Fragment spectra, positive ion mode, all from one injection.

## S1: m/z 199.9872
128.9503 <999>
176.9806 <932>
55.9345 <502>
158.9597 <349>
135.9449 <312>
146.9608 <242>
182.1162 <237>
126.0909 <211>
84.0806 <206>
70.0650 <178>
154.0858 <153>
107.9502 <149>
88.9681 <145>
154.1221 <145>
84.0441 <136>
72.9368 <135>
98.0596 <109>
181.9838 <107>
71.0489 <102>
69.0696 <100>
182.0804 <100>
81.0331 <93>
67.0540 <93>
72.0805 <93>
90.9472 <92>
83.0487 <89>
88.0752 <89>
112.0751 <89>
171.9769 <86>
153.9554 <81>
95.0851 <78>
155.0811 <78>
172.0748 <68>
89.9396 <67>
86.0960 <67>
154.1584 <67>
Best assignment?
Reads as iron adduct ion (FeC5H8N2O3+). Estimated probability 0.95. Retention 78 s.

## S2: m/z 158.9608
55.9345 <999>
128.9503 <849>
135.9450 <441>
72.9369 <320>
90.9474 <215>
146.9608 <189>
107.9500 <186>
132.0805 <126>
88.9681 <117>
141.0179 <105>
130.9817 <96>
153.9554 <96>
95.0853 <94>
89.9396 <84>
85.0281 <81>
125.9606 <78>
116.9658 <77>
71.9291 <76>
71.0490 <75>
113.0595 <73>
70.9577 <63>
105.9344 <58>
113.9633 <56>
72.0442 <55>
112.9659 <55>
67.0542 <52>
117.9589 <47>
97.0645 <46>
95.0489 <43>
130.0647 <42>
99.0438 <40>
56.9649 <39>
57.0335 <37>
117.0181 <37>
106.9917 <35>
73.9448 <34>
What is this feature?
Reads as inorganic or metal-containing ion. Estimated probability 0.80. Retention 79 s.

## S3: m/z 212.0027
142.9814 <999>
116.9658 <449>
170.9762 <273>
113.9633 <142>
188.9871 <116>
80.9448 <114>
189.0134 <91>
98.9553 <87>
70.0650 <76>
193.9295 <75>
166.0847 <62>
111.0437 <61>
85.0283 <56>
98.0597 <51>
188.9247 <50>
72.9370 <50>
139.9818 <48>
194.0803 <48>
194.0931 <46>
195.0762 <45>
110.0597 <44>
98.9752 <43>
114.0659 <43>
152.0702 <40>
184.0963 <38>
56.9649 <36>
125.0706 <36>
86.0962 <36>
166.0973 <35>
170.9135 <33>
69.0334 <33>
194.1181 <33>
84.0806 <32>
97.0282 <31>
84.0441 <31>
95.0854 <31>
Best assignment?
Small ions: 85.0283 C4H5O2+. No formula scored well. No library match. Retention 79 s.

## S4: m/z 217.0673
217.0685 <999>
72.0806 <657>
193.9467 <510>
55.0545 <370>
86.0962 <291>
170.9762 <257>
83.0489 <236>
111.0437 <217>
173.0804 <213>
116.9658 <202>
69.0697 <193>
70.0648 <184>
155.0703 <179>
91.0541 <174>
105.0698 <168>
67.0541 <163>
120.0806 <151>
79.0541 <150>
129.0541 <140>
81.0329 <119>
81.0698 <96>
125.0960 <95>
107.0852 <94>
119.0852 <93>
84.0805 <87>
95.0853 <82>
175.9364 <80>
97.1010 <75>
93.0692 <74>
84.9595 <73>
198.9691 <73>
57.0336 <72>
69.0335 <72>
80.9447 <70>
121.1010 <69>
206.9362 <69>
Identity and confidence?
Small ions: 119.0852 C9H11+, 105.0698 C8H9+, 93.0692 C7H9+, 91.0541 C7H7+, 81.0329 C5H5O+, 79.0541 C6H7+, 70.0648 C4H8N+, 67.0541 C5H7+, 57.0336 C3H5O+, 55.0545 C4H7+. Often a marker: 91.0541 (benzyl or tropylium), 70.0648 (proline immonium); isomers are possible. No formula scored well. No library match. Retention 80 s.

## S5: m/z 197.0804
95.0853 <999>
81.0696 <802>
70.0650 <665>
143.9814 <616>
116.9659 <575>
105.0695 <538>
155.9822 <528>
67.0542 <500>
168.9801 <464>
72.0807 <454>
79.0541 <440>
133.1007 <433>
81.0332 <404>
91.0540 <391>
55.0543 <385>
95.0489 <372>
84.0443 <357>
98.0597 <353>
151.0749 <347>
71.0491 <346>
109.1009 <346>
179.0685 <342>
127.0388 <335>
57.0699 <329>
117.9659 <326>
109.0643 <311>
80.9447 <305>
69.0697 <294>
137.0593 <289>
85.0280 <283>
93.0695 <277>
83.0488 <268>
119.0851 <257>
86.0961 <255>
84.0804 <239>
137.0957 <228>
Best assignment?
Mass differences fit CH2O2 to 151.0749, C2H4O2 to 137.0593. Small ions: 137.0957 C9H13O+, 127.0388 C6H7O3+, 119.0851 C9H11+, 109.1009 C8H13+, 109.0643 C7H9O+, 105.0695 C8H9+, 95.0853 C7H11+, 95.0489 C6H7O+, 93.0695 C7H9+, 91.0540 C7H7+, 85.0280 C4H5O2+, 83.0488 C5H7O+, 81.0696 C6H9+, 81.0332 C5H5O+, 79.0541 C6H7+, 71.0491 C4H7O+, 69.0697 C5H9+, 67.0542 C5H7+, 57.0699 C4H9+, 55.0543 C4H7+. Often a marker: 91.0540 (benzyl or tropylium); isomers are possible. No formula scored well. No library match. Retention 80 s.

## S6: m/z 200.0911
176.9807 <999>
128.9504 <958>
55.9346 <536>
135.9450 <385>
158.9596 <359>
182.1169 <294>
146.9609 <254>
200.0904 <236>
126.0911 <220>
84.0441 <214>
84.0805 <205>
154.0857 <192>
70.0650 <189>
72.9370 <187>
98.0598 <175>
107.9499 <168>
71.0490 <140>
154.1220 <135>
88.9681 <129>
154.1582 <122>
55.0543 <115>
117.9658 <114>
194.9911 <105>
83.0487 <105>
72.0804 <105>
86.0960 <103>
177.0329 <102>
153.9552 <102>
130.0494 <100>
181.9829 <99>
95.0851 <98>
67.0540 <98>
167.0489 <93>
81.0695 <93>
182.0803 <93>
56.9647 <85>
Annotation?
The ion is C9H14NO4+. This scan alone may not settle the call. Much of the strong signal is not assigned to this ion. Retention 80 s.

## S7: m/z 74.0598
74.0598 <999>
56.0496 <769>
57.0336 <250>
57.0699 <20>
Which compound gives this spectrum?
Tentatively Aminoacetone, CC(=O)CN (C3H7NO, [M+H]+). Estimated probability 0.52. Retention 81 s.
Structure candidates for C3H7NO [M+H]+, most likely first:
Aminoacetone, CC(=O)CN 0.52
other 0.48
Annotated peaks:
56.0496 C3H6N+ (loss of H2O)
57.0336 C3H5O+ (loss of NH3)
74.0598 C3H8NO+ (precursor)

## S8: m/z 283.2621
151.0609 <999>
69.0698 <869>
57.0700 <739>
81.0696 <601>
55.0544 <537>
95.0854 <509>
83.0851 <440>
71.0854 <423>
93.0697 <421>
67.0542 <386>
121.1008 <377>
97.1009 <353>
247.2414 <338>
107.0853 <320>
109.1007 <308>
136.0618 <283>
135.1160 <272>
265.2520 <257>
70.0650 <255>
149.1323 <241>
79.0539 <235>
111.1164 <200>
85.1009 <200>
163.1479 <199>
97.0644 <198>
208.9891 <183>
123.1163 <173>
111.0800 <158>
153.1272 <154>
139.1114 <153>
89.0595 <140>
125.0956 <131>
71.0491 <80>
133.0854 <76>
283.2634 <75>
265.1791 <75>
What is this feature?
Mass differences fit H2O to 265.2520, 2 H2O to 247.2414. Small ions: 153.1272 C10H17O+, 139.1114 C9H15O+, 125.0956 C8H13O+, 123.1163 C9H15+, 111.1164 C8H15+, 111.0800 C7H11O+, 109.1007 C8H13+, 97.1009 C7H13+, 97.0644 C6H9O+, 95.0854 C7H11+, 89.0595 C4H9O2+, 85.1009 C6H13+, 83.0851 C6H11+, 81.0696 C6H9+, 79.0539 C6H7+, 71.0854 C5H11+, 71.0491 C4H7O+, 70.0650 C4H8N+, 69.0698 C5H9+, 67.0542 C5H7+, 57.0700 C4H9+, 55.0544 C4H7+. Often a marker: 70.0650 (proline immonium); isomers are possible. No formula scored well. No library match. Retention 81 s.

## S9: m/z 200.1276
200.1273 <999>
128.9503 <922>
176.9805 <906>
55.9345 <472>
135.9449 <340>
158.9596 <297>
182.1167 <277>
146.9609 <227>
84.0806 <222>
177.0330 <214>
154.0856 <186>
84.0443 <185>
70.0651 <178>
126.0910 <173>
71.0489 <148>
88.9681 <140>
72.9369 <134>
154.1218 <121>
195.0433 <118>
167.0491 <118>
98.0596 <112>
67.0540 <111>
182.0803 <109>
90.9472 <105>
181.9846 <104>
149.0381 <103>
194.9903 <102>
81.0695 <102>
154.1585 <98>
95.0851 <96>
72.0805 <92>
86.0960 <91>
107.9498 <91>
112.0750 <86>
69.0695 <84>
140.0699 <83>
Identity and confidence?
The ion is C10H18NO3+. This scan alone may not settle the call. Retention 82 s.

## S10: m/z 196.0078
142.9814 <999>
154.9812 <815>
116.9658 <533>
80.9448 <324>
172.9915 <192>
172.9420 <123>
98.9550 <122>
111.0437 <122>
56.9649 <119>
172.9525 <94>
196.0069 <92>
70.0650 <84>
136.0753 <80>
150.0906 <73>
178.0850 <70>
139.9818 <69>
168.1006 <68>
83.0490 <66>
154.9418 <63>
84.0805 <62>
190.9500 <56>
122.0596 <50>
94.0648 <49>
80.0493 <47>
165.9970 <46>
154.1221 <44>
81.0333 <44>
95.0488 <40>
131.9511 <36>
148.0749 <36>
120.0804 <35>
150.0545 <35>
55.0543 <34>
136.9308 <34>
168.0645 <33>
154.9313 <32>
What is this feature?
Reads as metal adduct ion. Estimated probability 0.66. Retention 83 s.

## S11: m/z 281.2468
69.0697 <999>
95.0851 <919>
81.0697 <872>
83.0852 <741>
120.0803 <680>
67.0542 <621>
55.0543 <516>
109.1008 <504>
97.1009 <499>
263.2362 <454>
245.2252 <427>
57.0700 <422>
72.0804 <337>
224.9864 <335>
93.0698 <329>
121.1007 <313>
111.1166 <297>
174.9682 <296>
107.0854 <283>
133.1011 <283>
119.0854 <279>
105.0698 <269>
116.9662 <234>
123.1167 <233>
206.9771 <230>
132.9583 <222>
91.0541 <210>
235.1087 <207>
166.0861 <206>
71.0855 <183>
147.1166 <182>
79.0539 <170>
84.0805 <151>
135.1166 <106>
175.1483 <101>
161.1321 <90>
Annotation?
Mass differences fit H2O to 263.2362, 2 H2O to 245.2252. Small ions: 135.1166 C10H15+, 123.1167 C9H15+, 121.1007 C9H13+, 111.1166 C8H15+, 109.1008 C8H13+, 107.0854 C8H11+, 97.1009 C7H13+, 95.0851 C7H11+, 93.0698 C7H9+, 83.0852 C6H11+, 81.0697 C6H9+, 79.0539 C6H7+, 72.0804 C4H10N+, 71.0855 C5H11+, 69.0697 C5H9+, 67.0542 C5H7+, 57.0700 C4H9+, 55.0543 C4H7+. No formula scored well. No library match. Retention 85 s.

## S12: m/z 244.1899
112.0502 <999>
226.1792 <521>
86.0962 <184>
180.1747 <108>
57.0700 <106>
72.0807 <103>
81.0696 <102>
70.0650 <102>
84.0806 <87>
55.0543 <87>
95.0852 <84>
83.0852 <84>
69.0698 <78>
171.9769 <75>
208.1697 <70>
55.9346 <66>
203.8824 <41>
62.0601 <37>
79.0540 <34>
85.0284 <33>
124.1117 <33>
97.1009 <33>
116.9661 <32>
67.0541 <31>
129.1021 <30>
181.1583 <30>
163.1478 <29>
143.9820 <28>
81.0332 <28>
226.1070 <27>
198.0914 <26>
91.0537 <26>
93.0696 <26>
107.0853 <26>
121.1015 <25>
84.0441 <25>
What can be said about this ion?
Likely formula C13H25NO3 ([M+H]+, ion C13H26NO3+). Estimated probability 0.81. Retention 85 s.
Annotated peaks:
55.0543 C4H7+
57.0700 C4H9+
69.0698 C5H9+
70.0650 C4H8N+
72.0807 C4H10N+
81.0696 C6H9+
83.0852 C6H11+
84.0806 C5H10N+
86.0962 C5H12N+
95.0852 C7H11+
180.1747 C12H22N+ (loss of CH2O2 + H2O)
208.1697 C13H22NO+ (loss of 2 H2O)
226.1792 C13H24NO2+ (loss of H2O)

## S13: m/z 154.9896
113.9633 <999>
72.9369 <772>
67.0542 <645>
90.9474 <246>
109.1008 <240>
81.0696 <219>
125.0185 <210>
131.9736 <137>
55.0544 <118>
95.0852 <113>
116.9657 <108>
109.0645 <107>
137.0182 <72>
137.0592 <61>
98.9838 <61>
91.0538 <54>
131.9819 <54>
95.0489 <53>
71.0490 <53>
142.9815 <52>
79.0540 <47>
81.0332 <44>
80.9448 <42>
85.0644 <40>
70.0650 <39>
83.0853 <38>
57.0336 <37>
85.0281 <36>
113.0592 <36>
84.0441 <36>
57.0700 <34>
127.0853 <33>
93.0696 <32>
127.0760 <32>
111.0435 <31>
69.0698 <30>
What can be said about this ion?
Reads as iron adduct ion (FeC4H7N2O+). Estimated probability 0.91. Retention 86 s.

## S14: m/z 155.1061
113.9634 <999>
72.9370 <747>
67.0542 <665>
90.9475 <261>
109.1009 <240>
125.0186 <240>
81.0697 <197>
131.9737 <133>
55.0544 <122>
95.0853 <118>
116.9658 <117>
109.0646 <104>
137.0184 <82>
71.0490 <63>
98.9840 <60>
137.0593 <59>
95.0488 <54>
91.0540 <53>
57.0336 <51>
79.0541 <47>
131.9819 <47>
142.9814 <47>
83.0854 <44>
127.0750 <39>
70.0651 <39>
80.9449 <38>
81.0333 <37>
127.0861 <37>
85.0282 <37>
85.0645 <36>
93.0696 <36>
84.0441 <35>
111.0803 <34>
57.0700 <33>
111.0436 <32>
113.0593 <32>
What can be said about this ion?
Likely formula C9H14O2 ([M+H]+, ion C9H15O2+). Much of the strong signal is not assigned to this ion. Retention 87 s.

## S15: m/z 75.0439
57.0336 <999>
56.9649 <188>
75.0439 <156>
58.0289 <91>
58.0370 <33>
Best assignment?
Likely formula C3H6O2 ([M+H]+, ion C3H7O2+). Estimated probability 0.98. Retention 88 s.
Structure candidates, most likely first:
propionate, CCC(=O)O as [M+H]+ 0.21
Reuterin, O=CCCO as [M+H]+ 0.13
Hydroxyacetone, CC(=O)CO as [M+H]+ 0.11
Glycerol, OCC(O)CO as [M+H-H2O]+ 0.05
other 0.50
Annotated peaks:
57.0336 C3H5O+ (loss of H2O)
75.0439 C3H7O2+ (precursor)

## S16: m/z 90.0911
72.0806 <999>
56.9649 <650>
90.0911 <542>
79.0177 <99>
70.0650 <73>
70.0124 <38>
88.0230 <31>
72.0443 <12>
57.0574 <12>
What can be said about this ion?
Tentatively Dimethylethanolamine, CN(C)CCO or a related isomer (C4H11NO, [M+H]+). Likely class: Organonitrogen compounds. Estimated probability 0.51. Retention 89 s.
Structure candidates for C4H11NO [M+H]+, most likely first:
Dimethylethanolamine, CN(C)CCO 0.49
other 0.51
Annotated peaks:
72.0806 C4H10N+ (loss of H2O)
90.0911 C4H12NO+ (precursor)

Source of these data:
Organism: Mus musculus
Instrument: Q Exactive
Material: stomach tissue
Time: 89 days
Health: uninfected
Stomach position: right
Method: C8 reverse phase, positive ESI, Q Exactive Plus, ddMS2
Dataset: Mice GIMap Stomach Positive
